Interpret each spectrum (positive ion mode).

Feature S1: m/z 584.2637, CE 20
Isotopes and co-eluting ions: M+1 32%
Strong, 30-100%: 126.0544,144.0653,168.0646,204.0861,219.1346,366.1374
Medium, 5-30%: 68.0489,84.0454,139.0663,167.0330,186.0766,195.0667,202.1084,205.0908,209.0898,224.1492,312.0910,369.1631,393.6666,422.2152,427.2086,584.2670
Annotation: Ion formula probably C23H42N3O14+. (p = 0.55). Observed at 5.7 min.
Peak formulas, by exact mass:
- 68.0489 = C4H6N+
- 126.0544 = C6H8NO2+
- 144.0653 = C6H10NO3+
- 167.0330 = C8H7O4+
- 168.0646 = C8H10NO3+
- 195.0667 = C13H9NO+•
- 202.1084 = C12H14N2O+•
- 204.0861 = C8H14NO5+
- 224.1492 = C9H22NO5+
- 312.0910 = C10H18NO10+
- 366.1374 = C14H24NO10+
- 422.2152 = C22H32NO7+
- 584.2670 = C23H42N3O14+ precursor

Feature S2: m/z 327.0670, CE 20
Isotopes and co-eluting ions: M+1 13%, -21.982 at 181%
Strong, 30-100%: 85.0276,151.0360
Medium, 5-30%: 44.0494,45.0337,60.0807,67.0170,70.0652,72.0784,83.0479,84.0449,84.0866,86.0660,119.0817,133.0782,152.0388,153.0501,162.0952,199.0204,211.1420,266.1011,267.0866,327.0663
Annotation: Losses from the precursor: C6H8O6 to 151.0360. By mass alone: 85.0276 C4H5O2+, 70.0652 C4H8N+, 60.0807 C3H10N+, 45.0337 C2H5O+, 44.0494 C2H6N+. Commonly read as 85.0276 (the acylcarnitine marker), though other structures fit. Formula: undetermined. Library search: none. Observed at 5.7 min.

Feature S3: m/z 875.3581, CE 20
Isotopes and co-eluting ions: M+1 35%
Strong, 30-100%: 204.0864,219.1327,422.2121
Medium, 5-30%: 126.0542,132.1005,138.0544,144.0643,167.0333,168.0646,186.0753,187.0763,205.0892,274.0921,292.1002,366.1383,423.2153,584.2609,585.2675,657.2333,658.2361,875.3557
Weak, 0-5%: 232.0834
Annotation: Ion formula probably C34H59N4O22+. (p = 0.58). Observed at 5.7 min.
Peak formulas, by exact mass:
- 126.0542 = C6H8NO2+
- 132.1005 = C6H14NO2+
- 138.0544 = C7H8NO2+
- 144.0643 = C6H10NO3+
- 167.0333 = C8H7O4+
- 168.0646 = C8H10NO3+
- 186.0753 = C8H12NO4+
- 204.0864 = C8H14NO5+
- 219.1327 = C9H19N2O4+
- 274.0921 = C11H16NO7+
- 292.1002 = C9H16N4O7+•
- 366.1383 = C14H24NO10+
- 422.2121 = C17H32N3O9+
- 657.2333 = C25H41N2O18+
- 875.3557 = C34H59N4O22+ precursor

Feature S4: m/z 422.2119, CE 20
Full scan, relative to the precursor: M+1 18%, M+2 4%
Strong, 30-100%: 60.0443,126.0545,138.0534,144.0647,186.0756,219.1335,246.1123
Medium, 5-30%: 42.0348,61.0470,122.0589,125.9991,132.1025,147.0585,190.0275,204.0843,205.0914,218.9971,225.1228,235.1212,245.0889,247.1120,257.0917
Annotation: Losses from the precursor: C8H13NO5 to 219.1335. By mass alone: 144.0647 C6H10NO3+, 126.0545 C6H8NO2+, 60.0443 C2H6NO+. Formula: undetermined. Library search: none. Observed at 5.7 min.

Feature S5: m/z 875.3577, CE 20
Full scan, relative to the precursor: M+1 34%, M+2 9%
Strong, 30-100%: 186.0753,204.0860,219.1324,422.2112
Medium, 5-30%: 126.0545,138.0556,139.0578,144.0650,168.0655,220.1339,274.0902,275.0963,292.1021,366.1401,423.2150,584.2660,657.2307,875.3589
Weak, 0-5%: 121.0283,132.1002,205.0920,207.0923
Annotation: Ion formula probably C34H59N4O22+. (p = 0.58). Observed at 5.7 min.
Peak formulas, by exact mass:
- 121.0283 = C7H5O2+
- 126.0545 = C6H8NO2+
- 144.0650 = C6H10NO3+
- 168.0655 = C8H10NO3+
- 186.0753 = C8H12NO4+
- 204.0860 = C8H14NO5+
- 219.1324 = C9H19N2O4+
- 274.0902 = C11H16NO7+
- 292.1021 = C11H18NO8+
- 875.3589 = C34H59N4O22+ precursor

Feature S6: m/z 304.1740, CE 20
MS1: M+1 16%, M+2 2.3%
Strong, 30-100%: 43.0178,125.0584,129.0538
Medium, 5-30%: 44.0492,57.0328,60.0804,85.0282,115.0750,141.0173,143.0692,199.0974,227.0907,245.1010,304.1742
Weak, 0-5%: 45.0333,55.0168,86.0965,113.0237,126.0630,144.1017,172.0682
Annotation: Tentatively the lipid CAR 7:1;O2 (C14H25NO6, [M+H]+). (p = 0.53). Observed at 5.7 min.
Peak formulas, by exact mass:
- 43.0178 = C2H3O+
- 44.0492 = C2H6N+
- 45.0333 = C2H5O+
- 57.0328 = C3H5O+
- 60.0804 = C3H10N+
- 85.0282 = C4H5O2+
- 86.0965 = C5H12N+
- 115.0750 = C6H11O2+
- 125.0584 = C7H9O2+
- 129.0538 = C6H9O3+
- 141.0173 = C6H5O4+
- 143.0692 = C7H11O3+
- 227.0907 = C11H15O5+ loss of C3H11NO
- 245.1010 = C11H17O6+ loss of C3H9N
- 304.1742 = C14H26NO6+ precursor

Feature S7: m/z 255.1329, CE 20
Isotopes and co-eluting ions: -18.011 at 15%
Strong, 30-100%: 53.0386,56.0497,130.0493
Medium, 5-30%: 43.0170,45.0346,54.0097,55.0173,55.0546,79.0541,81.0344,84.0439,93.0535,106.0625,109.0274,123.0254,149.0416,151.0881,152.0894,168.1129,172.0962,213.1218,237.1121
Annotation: Ion formula probably C12H19N2O4+. This ion alone may not settle the call. (p = 0.81). Observed at 5.7 min.
Peak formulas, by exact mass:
- 43.0170 = C2H3O+
- 53.0386 = C4H5+
- 55.0173 = C3H3O+
- 55.0546 = C4H7+
- 56.0497 = C3H6N+
- 79.0541 = C6H7+
- 84.0439 = C4H6NO+
- 93.0535 = C3H9O3+
- 109.0274 = C6H5O2+
- 130.0493 = C5H8NO3+
- 172.0962 = C8H14NO3+ loss of C4H5NO
- 213.1218 = C10H17N2O3+ loss of C2H2O

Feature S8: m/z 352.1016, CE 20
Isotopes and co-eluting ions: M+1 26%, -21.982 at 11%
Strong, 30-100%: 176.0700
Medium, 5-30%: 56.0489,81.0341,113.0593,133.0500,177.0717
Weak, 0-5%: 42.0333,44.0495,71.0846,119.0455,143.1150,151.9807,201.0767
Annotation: Ion formula probably C16H18NO8+. This scan alone may not settle the call. (p = 0.79). Observed at 5.7 min.
Peak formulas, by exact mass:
- 42.0333 = C2H4N+
- 56.0489 = C3H6N+
- 71.0846 = C5H11+
- 81.0341 = C5H5O+
- 113.0593 = C6H9O2+
- 133.0500 = C5H9O4+
- 176.0700 = C10H10NO2+

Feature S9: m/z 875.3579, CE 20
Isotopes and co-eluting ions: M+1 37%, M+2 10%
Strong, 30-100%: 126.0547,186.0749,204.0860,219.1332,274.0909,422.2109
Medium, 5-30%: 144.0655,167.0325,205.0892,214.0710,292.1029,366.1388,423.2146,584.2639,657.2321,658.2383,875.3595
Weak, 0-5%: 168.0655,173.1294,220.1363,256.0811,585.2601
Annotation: Ion formula probably C34H59N4O22+. (p = 0.58). Observed at 5.7 min.
Peak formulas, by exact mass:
- 126.0547 = C6H8NO2+
- 144.0655 = C6H10NO3+
- 167.0325 = C8H7O4+
- 168.0655 = C8H10NO3+
- 186.0749 = C8H12NO4+
- 204.0860 = C8H14NO5+
- 214.0710 = C9H12NO5+
- 219.1332 = C9H19N2O4+
- 274.0909 = C11H16NO7+
- 366.1388 = C14H24NO10+
- 584.2639 = C23H42N3O14+
- 657.2321 = C25H41N2O18+
- 875.3595 = C34H59N4O22+ precursor

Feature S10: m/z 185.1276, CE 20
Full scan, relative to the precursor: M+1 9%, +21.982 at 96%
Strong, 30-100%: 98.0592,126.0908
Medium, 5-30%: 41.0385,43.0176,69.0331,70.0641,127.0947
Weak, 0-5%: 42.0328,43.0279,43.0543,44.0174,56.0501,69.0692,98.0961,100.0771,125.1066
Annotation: [M+H]+ of C9H16N2O2; best candidate, uncertain: N-[3-(2-oxopyrrolidin-1-yl)propyl]acetamide, CC(=O)NCCCN1CCCC1=O. Class: Pyrrolidines. (p = 0.63). Observed at 5.7 min.
Chance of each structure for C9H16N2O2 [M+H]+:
- N-[3-(2-oxopyrrolidin-1-yl)propyl]acetamide, CC(=O)NCCCN1CCCC1=O, p=63%
- 1-[3-(ethenoxyamino)propyl]pyrrolidin-2-one, C=CONCCCN1CCCC1=O, p=3%
- not listed, p=34%
Peak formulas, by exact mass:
- 41.0385 = C3H5+
- 43.0176 = C2H3O+
- 43.0543 = C3H7+
- 56.0501 = C3H6N+
- 69.0331 = C4H5O+
- 70.0641 = C4H8N+
- 98.0592 = C5H8NO+ loss of C4H9NO
- 125.1066 = C7H13N2+ loss of C2H4O2
- 126.0908 = C7H12NO+ loss of C2H5NO

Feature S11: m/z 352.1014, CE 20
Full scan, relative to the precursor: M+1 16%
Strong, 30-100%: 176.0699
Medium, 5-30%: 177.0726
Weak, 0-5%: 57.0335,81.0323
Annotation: Ion formula probably C16H18NO8+. (p = 0.80). Observed at 5.7 min.
Peak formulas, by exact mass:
- 81.0323 = C5H5O+
- 176.0699 = C10H10NO2+

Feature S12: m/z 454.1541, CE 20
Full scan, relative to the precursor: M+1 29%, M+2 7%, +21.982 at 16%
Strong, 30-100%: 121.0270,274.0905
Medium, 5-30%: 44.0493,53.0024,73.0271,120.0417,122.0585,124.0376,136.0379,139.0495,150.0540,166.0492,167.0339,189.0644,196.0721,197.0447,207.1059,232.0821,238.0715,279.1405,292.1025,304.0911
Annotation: Composition C17H28NO13+; not identified further. This scan alone may not settle the call. (p = 0.93). Observed at 5.7 min.
Peak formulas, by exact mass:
- 44.0493 = C2H6N+
- 53.0024 = C3HO+
- 121.0270 = C7H5O2+
- 136.0379 = C7H6NO2+
- 150.0540 = C8H8NO2+
- 166.0492 = C8H8NO3+
- 167.0339 = C8H7O4+
- 196.0721 = C10H12O4+•
- 197.0447 = C9H9O5+
- 274.0905 = C11H16NO7+
- 292.1025 = C11H18NO8+

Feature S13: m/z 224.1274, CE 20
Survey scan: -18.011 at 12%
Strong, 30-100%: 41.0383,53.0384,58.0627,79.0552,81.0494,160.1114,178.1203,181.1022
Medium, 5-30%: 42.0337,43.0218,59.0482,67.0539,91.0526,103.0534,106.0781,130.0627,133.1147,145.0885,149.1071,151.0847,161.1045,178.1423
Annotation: Ion formula probably C12H18NO3+. (p = 0.84). Observed at 5.7 min.
Peak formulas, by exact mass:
- 41.0383 = C3H5+
- 42.0337 = C2H4N+
- 53.0384 = C4H5+
- 59.0482 = C3H7O+
- 67.0539 = C5H7+
- 103.0534 = C8H7+
- 106.0781 = C8H10+•
- 145.0885 = C10H11N+•
- 160.1114 = C11H14N+ loss of CH2O2 + H2O

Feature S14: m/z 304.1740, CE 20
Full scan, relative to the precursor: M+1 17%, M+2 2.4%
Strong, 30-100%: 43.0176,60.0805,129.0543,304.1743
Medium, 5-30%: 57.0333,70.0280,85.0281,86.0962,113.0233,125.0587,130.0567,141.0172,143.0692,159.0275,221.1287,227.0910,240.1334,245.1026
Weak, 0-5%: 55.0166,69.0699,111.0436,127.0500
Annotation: Tentatively the lipid CAR 7:1;O2 (C14H25NO6, [M+H]+). (p = 0.53). Observed at 5.7 min.
Peak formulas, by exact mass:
- 43.0176 = C2H3O+
- 57.0333 = C3H5O+
- 60.0805 = C3H10N+
- 69.0699 = C5H9+
- 70.0280 = C3H4NO+
- 85.0281 = C4H5O2+
- 86.0962 = C5H12N+
- 111.0436 = C6H7O2+
- 113.0233 = C5H5O3+
- 125.0587 = C7H9O2+
- 129.0543 = C6H9O3+
- 141.0172 = C6H5O4+
- 143.0692 = C7H11O3+
- 159.0275 = C6H7O5+
- 227.0910 = C11H15O5+ loss of C3H11NO
- 304.1743 = C14H26NO6+ precursor

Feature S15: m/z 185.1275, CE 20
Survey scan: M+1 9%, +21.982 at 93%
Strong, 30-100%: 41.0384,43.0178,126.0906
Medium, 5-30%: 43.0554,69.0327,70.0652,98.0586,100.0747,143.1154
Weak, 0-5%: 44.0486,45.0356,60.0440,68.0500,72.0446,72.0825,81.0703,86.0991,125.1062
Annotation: [M+H]+ of C9H16N2O2; best candidate, uncertain: N-[3-(2-oxopyrrolidin-1-yl)propyl]acetamide, CC(=O)NCCCN1CCCC1=O. (p = 0.63). Observed at 5.7 min.
Chance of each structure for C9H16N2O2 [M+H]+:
- N-[3-(2-oxopyrrolidin-1-yl)propyl]acetamide, CC(=O)NCCCN1CCCC1=O, p=63%
- 1-[3-(ethenoxyamino)propyl]pyrrolidin-2-one, C=CONCCCN1CCCC1=O, p=3%
- not listed, p=34%
Peak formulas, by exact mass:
- 41.0384 = C3H5+
- 43.0178 = C2H3O+
- 69.0327 = C4H5O+
- 70.0652 = C4H8N+
- 72.0446 = C3H6NO+
- 100.0747 = C5H10NO+ loss of C4H7NO
- 125.1062 = C7H13N2+ loss of C2H4O2
- 126.0906 = C7H12NO+ loss of C2H5NO

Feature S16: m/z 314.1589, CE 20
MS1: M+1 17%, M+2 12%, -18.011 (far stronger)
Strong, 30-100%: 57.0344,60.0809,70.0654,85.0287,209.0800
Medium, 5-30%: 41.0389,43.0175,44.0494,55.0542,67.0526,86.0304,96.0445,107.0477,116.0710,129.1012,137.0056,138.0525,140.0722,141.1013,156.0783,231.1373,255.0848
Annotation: Ion formula probably C15H24NO6+. (p = 0.57). Observed at 5.7 min.
Peak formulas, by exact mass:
- 41.0389 = C3H5+
- 43.0175 = C2H3O+
- 44.0494 = C2H6N+
- 55.0542 = C4H7+
- 60.0809 = C3H10N+
- 70.0654 = C4H8N+
- 85.0287 = C4H5O2+
- 96.0445 = C5H6NO+
- 116.0710 = C5H10NO2+
- 209.0800 = C11H13O4+
- 255.0848 = C12H15O6+ loss of C3H9N

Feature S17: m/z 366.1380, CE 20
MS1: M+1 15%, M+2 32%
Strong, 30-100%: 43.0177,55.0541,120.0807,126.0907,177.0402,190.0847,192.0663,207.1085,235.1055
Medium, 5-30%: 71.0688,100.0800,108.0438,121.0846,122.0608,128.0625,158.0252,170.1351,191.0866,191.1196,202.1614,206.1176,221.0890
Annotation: By mass alone: 126.0907 C7H12NO+, 120.0807 C8H10N+, 108.0438 C6H6NO+, 55.0541 C4H7+, 43.0177 C2H3O+. Commonly read as 120.0807 (phenylalanine immonium), though other structures fit. Formula: undetermined. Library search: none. Observed at 5.7 min.

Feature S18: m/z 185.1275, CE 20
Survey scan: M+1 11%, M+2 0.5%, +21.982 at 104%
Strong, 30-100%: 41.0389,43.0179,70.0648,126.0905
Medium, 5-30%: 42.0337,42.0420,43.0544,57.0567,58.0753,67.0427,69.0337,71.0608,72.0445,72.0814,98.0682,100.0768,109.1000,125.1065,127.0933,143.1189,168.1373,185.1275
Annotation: [M+H]+ of C9H16N2O2; best candidate, uncertain: N-[3-(2-oxopyrrolidin-1-yl)propyl]acetamide, CC(=O)NCCCN1CCCC1=O. (p = 0.60). Observed at 5.7 min.
Chance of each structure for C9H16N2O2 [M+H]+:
- N-[3-(2-oxopyrrolidin-1-yl)propyl]acetamide, CC(=O)NCCCN1CCCC1=O, p=60%
- 1-[3-(ethenoxyamino)propyl]pyrrolidin-2-one, C=CONCCCN1CCCC1=O, p=3%
- not listed, p=37%
Peak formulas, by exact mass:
- 41.0389 = C3H5+
- 42.0337 = C2H4N+
- 43.0179 = C2H3O+
- 43.0544 = C3H7+
- 69.0337 = C4H5O+
- 70.0648 = C4H8N+
- 71.0608 = C3H7N2+
- 72.0445 = C3H6NO+
- 72.0814 = C4H10N+
- 109.1000 = C8H13+ loss of CH4N2O2
- 125.1065 = C7H13N2+ loss of C2H4O2
- 126.0905 = C7H12NO+ loss of C2H5NO
- 185.1275 = C9H17N2O2+ precursor

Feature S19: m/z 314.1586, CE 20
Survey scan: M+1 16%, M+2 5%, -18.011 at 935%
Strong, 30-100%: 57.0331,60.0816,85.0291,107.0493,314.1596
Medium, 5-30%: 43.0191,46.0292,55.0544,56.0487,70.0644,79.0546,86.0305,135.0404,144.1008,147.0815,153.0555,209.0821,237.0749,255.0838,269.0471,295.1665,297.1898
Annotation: Ion formula probably C15H24NO6+. (p = 0.81). Observed at 5.7 min.
Peak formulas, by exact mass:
- 46.0292 = CH4NO+
- 55.0544 = C4H7+
- 56.0487 = C3H6N+
- 57.0331 = C3H5O+
- 70.0644 = C4H8N+
- 79.0546 = C6H7+
- 85.0291 = C4H5O2+
- 107.0493 = C7H7O+
- 144.1008 = C7H14NO2+
- 209.0821 = C14H11NO+•
- 237.0749 = C12H13O5+ loss of C3H11NO
- 314.1596 = C15H24NO6+ precursor

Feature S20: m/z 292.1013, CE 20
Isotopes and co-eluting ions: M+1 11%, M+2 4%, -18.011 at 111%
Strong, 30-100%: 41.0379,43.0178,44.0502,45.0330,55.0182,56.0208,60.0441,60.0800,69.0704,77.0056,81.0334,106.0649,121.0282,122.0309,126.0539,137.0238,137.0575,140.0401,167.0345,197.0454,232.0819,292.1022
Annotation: Ion formula probably C11H18NO8+. Possibly formed in the source. (p = 0.85). Observed at 5.8 min.
Peak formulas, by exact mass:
- 41.0379 = C3H5+
- 43.0178 = C2H3O+
- 44.0502 = C2H6N+
- 45.0330 = C2H5O+
- 55.0182 = C3H3O+
- 60.0441 = C2H6NO+
- 60.0800 = C3H10N+
- 69.0704 = C5H9+
- 81.0334 = C5H5O+
- 106.0649 = C7H8N+
- 121.0282 = C7H5O2+
- 126.0539 = C6H8NO2+
- 292.1022 = C11H18NO8+ precursor

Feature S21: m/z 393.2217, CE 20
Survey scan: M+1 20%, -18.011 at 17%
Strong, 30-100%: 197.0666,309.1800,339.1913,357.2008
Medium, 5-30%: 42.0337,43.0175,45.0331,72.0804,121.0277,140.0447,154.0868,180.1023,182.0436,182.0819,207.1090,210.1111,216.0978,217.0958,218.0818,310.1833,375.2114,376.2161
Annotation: Ion formula probably C17H33N2O8+. (p = 0.56). Observed at 5.8 min.
Peak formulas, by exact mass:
- 42.0337 = C2H4N+
- 43.0175 = C2H3O+
- 45.0331 = C2H5O+
- 72.0804 = C4H10N+
- 121.0277 = C7H5O2+
- 182.0436 = C8H8NO4+
- 197.0666 = C9H11NO4+•
- 210.1111 = C11H16NO3+
- 309.1800 = C16H25N2O4+ loss of CH8O4
- 339.1913 = C17H27N2O5+ loss of 3 H2O
- 357.2008 = C17H29N2O6+ loss of 2 H2O
- 375.2114 = C17H31N2O7+ loss of H2O

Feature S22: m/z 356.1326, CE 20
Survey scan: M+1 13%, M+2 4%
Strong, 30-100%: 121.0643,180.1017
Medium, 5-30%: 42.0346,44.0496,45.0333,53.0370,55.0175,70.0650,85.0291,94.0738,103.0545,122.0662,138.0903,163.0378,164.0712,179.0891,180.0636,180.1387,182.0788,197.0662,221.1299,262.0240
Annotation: Likely formula C16H21NO8 ([M+H]+, ion C16H22NO8+). (p = 0.74). Observed at 5.8 min.
Chance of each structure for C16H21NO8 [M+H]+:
- CC(=O)NCCc1ccc(OC2OC(C(=O)O)C(O)C(O)C2O)cc1 (in silico), p=11%
- CN(C=O)CCc1ccc(OC2OC(C(=O)O)C(O)C(O)C2O)cc1 (in silico), p=3%
- not listed, p=86%
Peak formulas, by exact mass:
- 42.0346 = C2H4N+
- 44.0496 = C2H6N+
- 45.0333 = C2H5O+
- 55.0175 = C3H3O+
- 70.0650 = C4H8N+
- 103.0545 = C8H7+
- 121.0643 = C8H9O+
- 138.0903 = C8H12NO+
- 163.0378 = C9H7O3+
- 180.1017 = C10H14NO2+

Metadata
Species: Homo sapiens
Acquired on: Bruker TIMS tof MS
Study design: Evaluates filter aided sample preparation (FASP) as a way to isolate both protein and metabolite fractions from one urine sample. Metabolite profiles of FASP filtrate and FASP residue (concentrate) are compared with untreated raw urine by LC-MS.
Run details: material: urine; extract: FASP residue (concentrate); chromatography: Reversed phase; Bruker Intensity Solo 1.8 C18-2 (2.1 × 100 mm 1.8 μm 90 Å)
Project: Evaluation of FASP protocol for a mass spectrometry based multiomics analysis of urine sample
